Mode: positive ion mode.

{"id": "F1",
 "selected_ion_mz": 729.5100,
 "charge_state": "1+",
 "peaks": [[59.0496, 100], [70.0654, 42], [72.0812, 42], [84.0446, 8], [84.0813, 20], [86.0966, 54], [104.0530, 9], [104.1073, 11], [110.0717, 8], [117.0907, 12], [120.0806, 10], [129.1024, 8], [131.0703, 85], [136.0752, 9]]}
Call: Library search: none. No formula scored well. Fragments with one fitting formula: 131.0703 C6H11O3+, 129.1024 C6H13N2O+, 120.0806 C8H10N+, 117.0907 C6H13O2+, 110.0717 C5H8N3+, 104.1073 C5H14NO+, 86.0966 C5H12N+, 84.0813 C5H10N+, 84.0446 C4H6NO+, 72.0812 C4H10N+, 70.0654 C4H8N+, 59.0496 C3H7O+. Commonly read as 86.0966 (leucine or isoleucine immonium), 84.0813 (lysine or pipecolate immonium), 70.0654 (proline immonium), though other structures fit. It comes off at 5.9 min.

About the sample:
Sample origin: Mus musculus
Acquired on: Q Exactive
Method: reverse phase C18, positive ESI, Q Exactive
Extract: methanol-water (1:1)
Material: colon
Title: ABX 3D Mouse Plates 1-16
